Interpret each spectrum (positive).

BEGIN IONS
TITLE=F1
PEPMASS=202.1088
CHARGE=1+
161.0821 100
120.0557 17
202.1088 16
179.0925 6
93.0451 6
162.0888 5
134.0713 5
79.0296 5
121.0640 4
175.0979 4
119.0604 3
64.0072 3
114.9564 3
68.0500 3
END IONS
Low-mass fragments fit 120.0557 C6H6N3+, 93.0451 C5H5N2+. No formula scored well. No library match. Retention time: 608 s.

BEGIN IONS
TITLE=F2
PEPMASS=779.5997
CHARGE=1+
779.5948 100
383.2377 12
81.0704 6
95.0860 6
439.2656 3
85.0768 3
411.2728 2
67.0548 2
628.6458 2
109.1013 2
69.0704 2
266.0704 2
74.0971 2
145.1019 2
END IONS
Low-mass fragments fit 145.1019 C11H13+, 109.1013 C8H13+, 95.0860 C7H11+, 85.0768 C4H9N2+, 81.0704 C6H9+, 74.0971 C4H12N+, 69.0704 C5H9+, 67.0548 C5H7+. No formula scored well. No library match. Retention time: 608 s.

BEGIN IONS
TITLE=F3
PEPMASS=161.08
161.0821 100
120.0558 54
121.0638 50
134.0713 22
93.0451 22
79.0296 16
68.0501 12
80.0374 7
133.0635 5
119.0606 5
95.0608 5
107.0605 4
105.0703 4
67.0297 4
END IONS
Low-mass fragments fit 107.0605 C6H7N2+, 95.0608 C5H7N2+, 93.0451 C5H5N2+, 79.0296 C4H3N2+, 68.0501 C4H6N+, 67.0297 C3H3N2+. No formula scored well. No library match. Retention time: 609 s.

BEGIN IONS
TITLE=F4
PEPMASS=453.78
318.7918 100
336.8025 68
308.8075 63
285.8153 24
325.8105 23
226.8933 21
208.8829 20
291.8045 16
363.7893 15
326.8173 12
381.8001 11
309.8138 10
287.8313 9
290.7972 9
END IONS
Likely inorganic or metal-containing ion. Confidence 0.80. Retention time: 609 s.

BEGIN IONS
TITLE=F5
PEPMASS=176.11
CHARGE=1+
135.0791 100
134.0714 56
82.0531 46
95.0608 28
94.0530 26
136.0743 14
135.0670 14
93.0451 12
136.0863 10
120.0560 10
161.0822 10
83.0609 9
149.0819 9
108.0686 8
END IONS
No formula scored well. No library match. Retention time: 609 s.

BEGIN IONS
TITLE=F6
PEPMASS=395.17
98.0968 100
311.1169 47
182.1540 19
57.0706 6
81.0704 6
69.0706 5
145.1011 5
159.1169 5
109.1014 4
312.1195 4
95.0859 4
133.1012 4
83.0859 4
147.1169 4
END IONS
Low-mass fragments fit 145.1011 C11H13+, 98.0968 C6H12N+, 81.0704 C6H9+, 69.0706 C5H9+, 57.0706 C4H9+. No formula scored well. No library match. Retention time: 609 s.

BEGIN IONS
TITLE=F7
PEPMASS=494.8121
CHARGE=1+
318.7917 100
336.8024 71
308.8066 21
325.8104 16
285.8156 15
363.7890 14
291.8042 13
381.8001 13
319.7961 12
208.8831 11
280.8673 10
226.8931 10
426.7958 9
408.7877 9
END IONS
Likely inorganic or metal-containing ion. Confidence 0.80. Retention time: 610 s.

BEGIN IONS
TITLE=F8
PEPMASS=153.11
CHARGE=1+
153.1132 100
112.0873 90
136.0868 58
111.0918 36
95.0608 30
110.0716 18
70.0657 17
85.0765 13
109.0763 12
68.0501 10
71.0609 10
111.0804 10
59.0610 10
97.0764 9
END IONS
Low-mass fragments fit 85.0765 C4H9N2+, 71.0609 C3H7N2+, 70.0657 C4H8N+, 59.0610 C2H7N2+. No formula scored well. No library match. Retention time: 610 s.

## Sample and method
Organism: Euphorbiaceae
MS platform: Q-Exactive Plus
Preparation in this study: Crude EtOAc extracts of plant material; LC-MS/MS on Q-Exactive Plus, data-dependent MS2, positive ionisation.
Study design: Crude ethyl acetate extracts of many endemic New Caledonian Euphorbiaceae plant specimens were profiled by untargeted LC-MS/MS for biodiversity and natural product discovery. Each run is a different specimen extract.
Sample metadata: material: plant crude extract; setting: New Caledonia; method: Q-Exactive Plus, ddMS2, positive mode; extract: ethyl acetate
Study: New Caledonian Euphorbiaceae part2
MassIVE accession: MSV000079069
